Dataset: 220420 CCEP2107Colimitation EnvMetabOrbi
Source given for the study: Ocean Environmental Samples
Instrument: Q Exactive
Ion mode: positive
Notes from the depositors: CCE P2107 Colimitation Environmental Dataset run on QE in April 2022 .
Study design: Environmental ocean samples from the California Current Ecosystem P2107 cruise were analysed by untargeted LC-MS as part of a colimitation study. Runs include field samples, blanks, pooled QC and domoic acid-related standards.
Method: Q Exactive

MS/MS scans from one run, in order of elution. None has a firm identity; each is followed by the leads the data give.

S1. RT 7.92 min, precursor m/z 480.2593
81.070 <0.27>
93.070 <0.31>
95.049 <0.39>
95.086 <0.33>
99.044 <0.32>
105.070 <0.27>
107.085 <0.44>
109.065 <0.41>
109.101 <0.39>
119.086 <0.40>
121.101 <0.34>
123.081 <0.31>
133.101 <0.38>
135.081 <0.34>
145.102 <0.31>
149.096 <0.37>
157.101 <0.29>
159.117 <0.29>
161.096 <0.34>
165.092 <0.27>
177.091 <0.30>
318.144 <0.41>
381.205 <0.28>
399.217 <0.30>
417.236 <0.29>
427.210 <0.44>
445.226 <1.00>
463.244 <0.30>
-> Ion formula C25H38NO8+; adduct and structure open. (p = 0.98).
Peaks: 417.236 C20H35NO8+•; 399.217 C24H31O5+ (CH7NO3 lost); 177.091 C11H13O2+; 165.092 C10H13O2+; 161.096 C11H13O+; 159.117 C12H15+; 157.101 C12H13+; 149.096 C10H13O+; 123.081 C8H11O+; 119.086 C9H11+; 109.101 C8H13+; 109.065 C7H9O+; 107.085 C8H11+; 105.070 C8H9+; 99.044 C5H7O2+; 95.086 C7H11+; 95.049 C6H7O+; 93.070 C7H9+; 81.070 C6H9+

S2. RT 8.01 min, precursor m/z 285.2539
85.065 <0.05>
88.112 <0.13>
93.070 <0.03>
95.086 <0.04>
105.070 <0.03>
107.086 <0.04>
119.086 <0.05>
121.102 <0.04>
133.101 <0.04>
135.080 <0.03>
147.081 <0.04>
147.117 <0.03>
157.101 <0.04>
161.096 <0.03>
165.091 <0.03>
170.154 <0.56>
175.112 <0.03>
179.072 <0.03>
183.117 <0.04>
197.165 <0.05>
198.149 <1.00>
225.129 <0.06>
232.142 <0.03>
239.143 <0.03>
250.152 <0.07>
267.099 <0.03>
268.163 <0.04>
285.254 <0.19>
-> Tentatively N,N'-dipentylhexanediamide, CCCCCNC(=O)CCCCC(=O)NCCCCC (C16H32N2O2, [M+H]+). (p = 0.55).
Candidates for C16H32N2O2 [M+H]+, with the chance of each: N,N'-dipentylhexanediamide, CCCCCNC(=O)CCCCC(=O)NCCCCC (55%); N,N'-bis(3-methylbutyl)hexanediamide, CC(C)CCNC(=O)CCCCC(=O)NCCC(C)C (6%); none of these (39%)
Peaks: 285.254 precursor; 198.149 C11H20NO2+ (C5H13N lost); 197.165 C11H21N2O+ (C5H12O lost); 170.154 C10H20NO+ (C6H13NO lost); 119.086 C9H11+ (C7H22N2O2 lost); 88.112 C5H14N+ (C11H19NO2 lost); 85.065 C5H9O+

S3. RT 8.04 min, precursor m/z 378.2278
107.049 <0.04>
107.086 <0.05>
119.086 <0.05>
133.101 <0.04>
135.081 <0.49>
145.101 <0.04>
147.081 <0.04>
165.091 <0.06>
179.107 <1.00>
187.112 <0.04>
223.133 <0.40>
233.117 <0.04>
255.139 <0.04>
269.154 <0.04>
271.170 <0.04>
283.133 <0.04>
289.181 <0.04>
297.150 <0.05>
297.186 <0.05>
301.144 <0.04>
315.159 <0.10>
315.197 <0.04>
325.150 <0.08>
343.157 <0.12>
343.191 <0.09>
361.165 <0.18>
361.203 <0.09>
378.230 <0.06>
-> Tentatively CC(C)(c1ccc(OCCO)cc1)c1ccc(OCCOCCO)cc1 or a related isomer (C21H28O5, [M+NH4]+). Likely class: Benzene and substituted derivatives. (p = 0.51).
Candidates for C21H28O5 [M+NH4]+, with the chance of each: CC(C)(c1ccc(OCCO)cc1)c1ccc(OCCOCCO)cc1 (24%); none of these (76%)
Peaks: 378.230 precursor; 361.203 C21H29O5+ (NH3 lost); 343.191 C21H27O4+ (H2O + NH3 lost); 315.159 C19H23O4+ (C2H9NO lost); 301.144 C18H21O4+ (C3H11NO lost); 297.186 C20H25O2+ (CH7NO3 lost); 297.150 C19H21O3+ (C2H11NO2 lost); 271.170 C18H23O2+ (C3H9NO3 lost); 269.154 C18H21O2+ (C3H11NO3 lost); 233.117 C14H17O3+ (C7H15NO2 lost); 223.133 C13H19O3+ (C8H13NO2 lost); 187.112 C13H15O+ (C8H17NO4 lost); 179.107 C11H15O2+ (C10H17NO3 lost); 165.091 C10H13O2+; 119.086 C9H11+; 107.086 C8H11+

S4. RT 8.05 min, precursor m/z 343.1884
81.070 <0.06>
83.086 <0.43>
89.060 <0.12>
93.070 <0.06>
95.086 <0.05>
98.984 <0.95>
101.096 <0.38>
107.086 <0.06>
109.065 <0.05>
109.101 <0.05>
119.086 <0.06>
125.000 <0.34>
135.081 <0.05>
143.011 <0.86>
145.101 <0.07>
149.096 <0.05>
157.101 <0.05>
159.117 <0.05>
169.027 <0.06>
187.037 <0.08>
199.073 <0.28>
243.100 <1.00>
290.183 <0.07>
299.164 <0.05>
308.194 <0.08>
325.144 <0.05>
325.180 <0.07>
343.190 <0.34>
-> Tentatively bis(2-butoxyethyl) 2-hydroxyethyl phosphate, CCCCOCCOP(=O)(OCCO)OCCOCCCC (C14H31O7P, [M+H]+). Likely class: Organic phosphoric acids and derivatives. (p = 0.61).
Candidates for C14H31O7P [M+H]+, with the chance of each: bis(2-butoxyethyl) 2-hydroxyethyl phosphate, CCCCOCCOP(=O)(OCCO)OCCOCCCC (61%); CCCCOCCOCCOP(=O)(O)OCCOCCCC (in silico) (5%); none of these (34%)
Peaks: 343.190 precursor; 243.100 C8H20O6P+ (C6H12O lost); 199.073 C6H16O5P+ (C8H16O2 lost); 187.037 C4H12O6P+ (C10H20O lost); 169.027 C4H10O5P+ (C10H22O2 lost); 159.117 C12H15+ (C2H17O7P lost); 157.101 C12H13+ (C2H19O7P lost); 149.096 C10H13O+ (C4H19O6P lost); 143.011 C2H8O5P+; 125.000 C2H6O4P+; 119.086 C9H11+; 109.101 C8H13+; 109.065 C7H9O+; 107.086 C8H11+; 101.096 C6H13O+; 98.984 H4O4P+; 95.086 C7H11+; 93.070 C7H9+; 89.060 C4H9O2+; 83.086 C6H11+; 81.070 C6H9+

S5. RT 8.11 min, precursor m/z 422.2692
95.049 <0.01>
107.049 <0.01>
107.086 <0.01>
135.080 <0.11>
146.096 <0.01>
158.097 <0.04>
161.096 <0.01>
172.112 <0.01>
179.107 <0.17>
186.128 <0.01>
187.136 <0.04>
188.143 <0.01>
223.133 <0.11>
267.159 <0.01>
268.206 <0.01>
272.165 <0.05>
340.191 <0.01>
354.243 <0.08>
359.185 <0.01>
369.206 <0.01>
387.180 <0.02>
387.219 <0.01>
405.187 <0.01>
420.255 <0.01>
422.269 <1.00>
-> Best ion formula, uncertain: C27H36NO3+. (p = 0.55).
Peaks: 422.269 precursor; 354.243 C23H32NO2+ (C4H4O lost); 340.191 C21H26NO3+ (C6H10 lost); 272.165 C17H22NO2+ (C10H14O lost); 268.206 C19H26N+ (C8H10O3 lost); 223.133 C13H19O3+ (C14H17N lost); 187.136 C13H17N+•; 186.128 C13H16N+; 179.107 C11H15O2+; 172.112 C12H14N+; 158.097 C11H12N+; 107.049 C7H7O+

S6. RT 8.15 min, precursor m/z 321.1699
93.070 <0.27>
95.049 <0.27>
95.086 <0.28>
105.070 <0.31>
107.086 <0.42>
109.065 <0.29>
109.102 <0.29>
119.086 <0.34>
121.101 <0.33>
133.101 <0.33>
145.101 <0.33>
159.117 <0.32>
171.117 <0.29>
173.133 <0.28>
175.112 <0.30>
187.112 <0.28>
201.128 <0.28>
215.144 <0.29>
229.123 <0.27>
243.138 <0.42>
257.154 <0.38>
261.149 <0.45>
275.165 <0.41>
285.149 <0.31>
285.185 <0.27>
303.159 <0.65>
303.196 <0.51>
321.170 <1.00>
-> Ion C18H25O5+, likely [M+H]+ of C18H24O5; structure open. (p = 0.86).
Peaks: 321.170 precursor; 303.159 C18H23O4+ (H2O lost); 285.149 C18H21O3+ (2 H2O lost); 275.165 C17H23O3+ (CH2O2 lost); 261.149 C16H21O3+ (C2H4O2 lost); 257.154 C17H21O2+ (CH2O2 + H2O lost); 243.138 C16H19O2+ (C2H6O3 lost); 229.123 C15H17O2+ (C3H8O3 lost); 215.144 C15H19O+ (C3H6O4 lost); 201.128 C14H17O+ (C4H8O4 lost); 187.112 C13H15O+ (C5H10O4 lost); 175.112 C12H15O+ (C6H10O4 lost); 173.133 C13H17+ (C5H8O5 lost); 171.117 C13H15+ (C5H10O5 lost); 159.117 C12H15+ (C6H10O5 lost); 119.086 C9H11+; 109.102 C8H13+; 109.065 C7H9O+; 107.086 C8H11+; 105.070 C8H9+; 95.086 C7H11+; 95.049 C6H7O+; 93.070 C7H9+

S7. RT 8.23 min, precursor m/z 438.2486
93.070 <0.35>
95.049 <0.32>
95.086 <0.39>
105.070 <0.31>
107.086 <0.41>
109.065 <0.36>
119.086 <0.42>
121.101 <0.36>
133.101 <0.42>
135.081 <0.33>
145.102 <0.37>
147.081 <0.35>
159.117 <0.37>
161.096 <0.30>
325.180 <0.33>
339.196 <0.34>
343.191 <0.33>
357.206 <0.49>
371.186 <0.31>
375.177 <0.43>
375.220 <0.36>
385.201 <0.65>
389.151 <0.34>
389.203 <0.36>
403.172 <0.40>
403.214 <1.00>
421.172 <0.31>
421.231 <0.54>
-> Ion C23H36NO7+, likely [M+NH4]+ of C23H32O7; structure open. (p = 0.97).
Peaks: 385.201 C23H29O5+ (2 H2O + NH3 lost); 371.186 C22H27O5+ (CH9NO2 lost); 357.206 C22H29O4+ (CH7NO3 lost); 343.191 C21H27O4+ (C2H9NO3 lost); 339.196 C22H27O3+ (CH9NO4 lost); 325.180 C21H25O3+ (C2H11NO4 lost); 161.096 C11H13O+; 159.117 C12H15+; 147.081 C10H11O+; 119.086 C9H11+; 109.065 C7H9O+; 107.086 C8H11+; 105.070 C8H9+; 95.086 C7H11+; 95.049 C6H7O+; 93.070 C7H9+

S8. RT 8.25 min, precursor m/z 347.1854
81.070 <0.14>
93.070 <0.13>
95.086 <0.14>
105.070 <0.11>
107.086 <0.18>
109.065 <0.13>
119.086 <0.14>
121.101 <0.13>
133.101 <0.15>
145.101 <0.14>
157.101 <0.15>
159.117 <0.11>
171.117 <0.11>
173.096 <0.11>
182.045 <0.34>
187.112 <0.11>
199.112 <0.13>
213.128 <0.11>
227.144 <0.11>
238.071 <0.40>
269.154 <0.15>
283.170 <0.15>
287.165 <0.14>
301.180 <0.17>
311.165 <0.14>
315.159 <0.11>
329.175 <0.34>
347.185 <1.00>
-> Ion formula C20H27O5+; adduct and structure open. (p = 1.00).
Peaks: 347.185 precursor; 329.175 C20H25O4+ (H2O lost); 315.159 C19H23O4+ (CH4O lost); 311.165 C20H23O3+ (2 H2O lost); 301.180 C19H25O3+ (CH2O2 lost); 287.165 C18H23O3+ (C2H4O2 lost); 283.170 C19H23O2+ (CH2O2 + H2O lost); 269.154 C18H21O2+ (C2H6O3 lost); 227.144 C16H19O+ (C4H8O4 lost); 213.128 C15H17O+ (C5H10O4 lost); 199.112 C14H15O+ (C6H12O4 lost); 187.112 C13H15O+ (C7H12O4 lost); 173.096 C12H13O+ (C8H14O4 lost); 171.117 C13H15+ (C7H12O5 lost); 159.117 C12H15+ (C8H12O5 lost); 157.101 C12H13+ (C8H14O5 lost); 119.086 C9H11+; 109.065 C7H9O+; 107.086 C8H11+; 105.070 C8H9+; 95.086 C7H11+; 93.070 C7H9+; 81.070 C6H9+

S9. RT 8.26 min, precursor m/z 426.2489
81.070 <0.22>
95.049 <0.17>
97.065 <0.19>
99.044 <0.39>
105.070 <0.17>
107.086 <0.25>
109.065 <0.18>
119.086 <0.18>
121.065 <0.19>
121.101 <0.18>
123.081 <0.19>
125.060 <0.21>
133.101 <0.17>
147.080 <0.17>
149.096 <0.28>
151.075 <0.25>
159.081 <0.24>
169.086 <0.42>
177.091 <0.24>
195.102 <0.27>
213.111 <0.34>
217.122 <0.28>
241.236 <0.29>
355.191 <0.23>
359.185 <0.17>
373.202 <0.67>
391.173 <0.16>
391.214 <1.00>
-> Ion C22H36NO7+, likely [M+NH4]+ of C22H32O7; structure open. (p = 0.98).
Peaks: 373.202 C22H29O5+ (2 H2O + NH3 lost); 359.185 C21H27O5+ (CH9NO2 lost); 355.191 C22H27O4+ (H9NO3 lost); 217.122 C14H17O2+; 195.102 C11H15O3+; 177.091 C11H13O2+; 169.086 C9H13O3+; 159.081 C11H11O+; 151.075 C9H11O2+; 149.096 C10H13O+; 147.080 C10H11O+; 125.060 C7H9O2+; 123.081 C8H11O+; 121.065 C8H9O+; 119.086 C9H11+; 109.065 C7H9O+; 107.086 C8H11+; 105.070 C8H9+; 99.044 C5H7O2+; 97.065 C6H9O+; 95.049 C6H7O+; 81.070 C6H9+

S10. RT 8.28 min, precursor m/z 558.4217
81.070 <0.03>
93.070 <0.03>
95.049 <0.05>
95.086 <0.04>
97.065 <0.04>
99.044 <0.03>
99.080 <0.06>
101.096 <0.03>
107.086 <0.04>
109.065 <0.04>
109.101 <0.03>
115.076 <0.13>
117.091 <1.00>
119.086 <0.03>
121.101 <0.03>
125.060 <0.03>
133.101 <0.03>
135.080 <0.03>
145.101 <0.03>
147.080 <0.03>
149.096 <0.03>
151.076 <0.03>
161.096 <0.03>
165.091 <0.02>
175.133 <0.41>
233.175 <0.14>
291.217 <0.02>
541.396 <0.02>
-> Tentatively PPG (9), CC(O)COC(C)COC(C)COC(C)COC(C)COC(C)COC(C)COC(C)COC(C)CO (C27H56O10, [M+NH4]+). Likely class: Organooxygen compounds. (p = 0.64).
Candidates for C27H56O10 [M+NH4]+, with the chance of each: PPG (9), CC(O)COC(C)COC(C)COC(C)COC(C)COC(C)COC(C)COC(C)COC(C)CO (64%); none of these (36%)
Peaks: 233.175 C12H25O4+; 175.133 C9H19O3+; 117.091 C6H13O2+; 115.076 C6H11O2+; 107.086 C8H11+; 99.080 C6H11O+; 97.065 C6H9O+; 95.086 C7H11+; 95.049 C6H7O+

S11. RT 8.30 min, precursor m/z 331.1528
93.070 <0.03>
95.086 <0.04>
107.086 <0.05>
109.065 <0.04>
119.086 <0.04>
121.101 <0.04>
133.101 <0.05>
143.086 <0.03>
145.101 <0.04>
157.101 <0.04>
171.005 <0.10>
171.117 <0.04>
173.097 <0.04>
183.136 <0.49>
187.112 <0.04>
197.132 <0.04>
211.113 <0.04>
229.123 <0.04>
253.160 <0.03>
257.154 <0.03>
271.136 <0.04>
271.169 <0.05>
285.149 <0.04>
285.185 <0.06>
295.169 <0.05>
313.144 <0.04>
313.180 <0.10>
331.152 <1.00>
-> Tentatively Mono-hydroxy-isononyl phthalate, CC(O)CCC(C)CCCOC(=O)c1ccccc1C(=O)O or a related isomer (C17H24O5, [M+Na]+). (p = 0.54).
Peaks: 331.152 precursor; 257.154 C17H21O2+ (H3NaO3 lost); 229.123 C15H17O2+ (C2H7NaO3 lost); 211.113 C15H15O+ (C2H9NaO4 lost); 197.132 C15H17+ (C2H7NaO5 lost); 187.112 C13H15O+ (C4H9NaO4 lost); 183.136 C9H20NaO2+ (C8H4O3 lost); 173.097 C12H13O+ (C5H11NaO4 lost); 171.117 C13H15+ (C4H9NaO5 lost); 157.101 C12H13+ (C5H11NaO5 lost); 143.086 C11H11+ (C6H13NaO5 lost); 119.086 C9H11+; 109.065 C7H9O+; 107.086 C8H11+; 95.086 C7H11+; 93.070 C7H9+

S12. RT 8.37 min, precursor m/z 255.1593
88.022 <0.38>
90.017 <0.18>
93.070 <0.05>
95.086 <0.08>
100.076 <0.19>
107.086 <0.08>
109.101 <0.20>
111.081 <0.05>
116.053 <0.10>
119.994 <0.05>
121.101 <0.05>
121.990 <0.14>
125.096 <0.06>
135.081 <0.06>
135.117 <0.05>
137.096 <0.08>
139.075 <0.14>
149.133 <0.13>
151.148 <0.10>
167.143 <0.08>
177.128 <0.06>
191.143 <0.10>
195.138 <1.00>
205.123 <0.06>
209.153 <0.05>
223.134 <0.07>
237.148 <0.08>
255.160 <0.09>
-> Ion C14H23O4+, likely [M+H]+ of C14H22O4; structure open. (p = 0.84).
Peaks: 255.160 precursor; 237.148 C14H21O3+ (H2O lost); 223.134 C13H19O3+ (CH4O lost); 209.153 C13H21O2+ (CH2O2 lost); 205.123 C13H17O2+ (CH6O2 lost); 195.138 C12H19O2+ (C2H4O2 lost); 191.143 C13H19O+ (CH2O2 + H2O lost); 177.128 C12H17O+ (C2H6O3 lost); 167.143 C11H19O+ (C3H4O3 lost); 151.148 C11H19+ (C3H4O4 lost); 149.133 C11H17+ (C3H6O4 lost); 139.075 C8H11O2+ (C6H12O2 lost); 137.096 C9H13O+ (C5H10O3 lost); 135.117 C10H15+ (C4H8O4 lost); 125.096 C8H13O+ (C6H10O3 lost); 111.081 C7H11O+ (C7H12O3 lost); 109.101 C8H13+ (C6H10O4 lost); 107.086 C8H11+ (C6H12O4 lost); 95.086 C7H11+ (C7H12O4 lost); 93.070 C7H9+ (C7H14O4 lost)

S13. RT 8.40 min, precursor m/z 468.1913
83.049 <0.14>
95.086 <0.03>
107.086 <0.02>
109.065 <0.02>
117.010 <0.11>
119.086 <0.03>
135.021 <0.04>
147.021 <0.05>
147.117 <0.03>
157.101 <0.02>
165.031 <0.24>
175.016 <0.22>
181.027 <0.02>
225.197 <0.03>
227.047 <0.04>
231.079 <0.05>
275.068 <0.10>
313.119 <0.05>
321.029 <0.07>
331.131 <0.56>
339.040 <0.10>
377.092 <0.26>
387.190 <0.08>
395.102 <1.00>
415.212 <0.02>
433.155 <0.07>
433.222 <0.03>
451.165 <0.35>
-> Mass differences fit NH3 to 451.165. Low-mass fragments fit 83.049 C5H7O+.

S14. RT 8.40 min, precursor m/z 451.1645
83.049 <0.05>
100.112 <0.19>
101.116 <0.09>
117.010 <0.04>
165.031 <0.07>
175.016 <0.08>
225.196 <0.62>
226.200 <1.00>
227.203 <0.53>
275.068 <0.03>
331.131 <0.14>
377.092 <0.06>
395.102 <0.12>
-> Mass differences fit C4H8 to 395.102. Low-mass fragments fit 100.112 C6H14N+, 83.049 C5H7O+.

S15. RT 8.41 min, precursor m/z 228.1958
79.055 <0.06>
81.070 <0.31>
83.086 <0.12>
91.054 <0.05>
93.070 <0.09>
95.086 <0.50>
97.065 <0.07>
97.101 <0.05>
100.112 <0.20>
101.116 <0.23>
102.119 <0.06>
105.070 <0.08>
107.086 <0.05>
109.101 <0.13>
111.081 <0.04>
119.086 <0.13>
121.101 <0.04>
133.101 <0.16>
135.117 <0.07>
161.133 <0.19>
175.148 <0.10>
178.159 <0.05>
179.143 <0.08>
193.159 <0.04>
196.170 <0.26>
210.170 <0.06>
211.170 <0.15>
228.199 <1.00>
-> Ranked ion formulas (unconfirmed): C13H26NO2+ (score 0.88, explains 87%). If right, neutral C13H25NO2, [M+H]+. If C13H26NO2+: main product ions: 211.170 C13H23O2+, 196.170 C12H22NO+, 193.159 C13H21O+, 179.143 C12H19O+, 178.159 C12H20N+, 175.148 C13H19+, 161.133 C12H17+, 135.117 C10H15+, 119.086 C9H11+, 111.081 C7H11O+, 109.101 C8H13+, 107.086 C8H11+, 105.070 C8H9+, 100.112 C6H14N+, 97.101 C7H13+, 97.065 C6H9O+, 95.086 C7H11+, 93.070 C7H9+, 91.054 C7H7+, 83.086 C6H11+, 81.070 C6H9+, 79.055 C6H7+. Mass differences fit NH3 to 211.170, CH4O to 196.170.

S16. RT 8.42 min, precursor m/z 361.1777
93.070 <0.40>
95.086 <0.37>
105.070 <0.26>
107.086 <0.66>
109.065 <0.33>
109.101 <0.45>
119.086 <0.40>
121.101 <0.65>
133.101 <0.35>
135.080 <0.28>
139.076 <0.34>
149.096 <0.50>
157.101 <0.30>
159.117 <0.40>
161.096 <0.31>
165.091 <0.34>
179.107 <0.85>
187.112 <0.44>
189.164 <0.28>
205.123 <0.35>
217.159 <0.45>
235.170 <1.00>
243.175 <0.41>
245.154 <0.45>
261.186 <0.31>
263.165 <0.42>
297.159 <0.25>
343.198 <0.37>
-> Best ion formula, uncertain: C18H30ClO5+. Another ion of the same compound would help confirm this. (p = 0.72).
Peaks: 263.165 C16H23O3+ (C2H7ClO2 lost); 261.186 C17H25O2+ (CH5ClO3 lost); 245.154 C16H21O2+ (C2H9ClO3 lost); 243.175 C17H23O+ (CH7ClO4 lost); 235.170 C15H23O2+ (C3H7ClO3 lost); 217.159 C15H21O+ (C3H9ClO4 lost); 189.164 C14H21+ (C4H9ClO5 lost); 187.112 C13H15O+ (C5H15ClO4 lost); 179.107 C11H15O2+ (C7H15ClO3 lost); 165.091 C10H13O2+ (C8H17ClO3 lost); 161.096 C11H13O+; 159.117 C12H15+; 157.101 C12H13+; 149.096 C10H13O+; 139.076 C8H11O2+; 119.086 C9H11+; 109.101 C8H13+; 109.065 C7H9O+; 107.086 C8H11+; 105.070 C8H9+; 95.086 C7H11+; 93.070 C7H9+

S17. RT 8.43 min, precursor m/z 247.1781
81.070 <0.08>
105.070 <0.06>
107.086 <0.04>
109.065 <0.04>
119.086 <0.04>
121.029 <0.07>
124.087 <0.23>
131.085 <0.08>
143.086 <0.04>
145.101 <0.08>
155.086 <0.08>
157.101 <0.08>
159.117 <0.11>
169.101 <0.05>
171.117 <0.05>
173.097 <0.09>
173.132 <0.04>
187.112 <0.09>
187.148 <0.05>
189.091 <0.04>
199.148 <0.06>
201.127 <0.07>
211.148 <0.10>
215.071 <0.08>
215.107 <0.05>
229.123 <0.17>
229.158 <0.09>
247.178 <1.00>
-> Best ion formula, uncertain: C13H24N2NaO+. Another ion of the same compound would help confirm this.

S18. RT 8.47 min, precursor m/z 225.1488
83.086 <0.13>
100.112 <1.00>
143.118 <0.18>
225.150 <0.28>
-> Ion formula C13H21O3+; adduct and structure open. This scan alone may not settle the call.

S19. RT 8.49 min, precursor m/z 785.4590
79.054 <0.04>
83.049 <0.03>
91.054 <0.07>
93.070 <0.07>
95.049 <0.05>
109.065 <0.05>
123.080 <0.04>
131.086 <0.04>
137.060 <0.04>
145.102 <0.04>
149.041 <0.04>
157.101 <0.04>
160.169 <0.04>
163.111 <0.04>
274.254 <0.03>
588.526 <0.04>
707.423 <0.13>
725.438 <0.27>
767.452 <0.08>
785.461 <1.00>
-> Mass differences fit C2H4O2 to 725.438. Low-mass fragments fit 160.169 C9H22NO+, 157.101 C12H13+, 131.086 C10H11+, 123.080 C8H11O+, 109.065 C7H9O+, 95.049 C6H7O+, 93.070 C7H9+, 91.054 C7H7+, 83.049 C5H7O+, 79.054 C6H7+. Commonly read as 91.054 (benzyl or tropylium), though other structures fit.
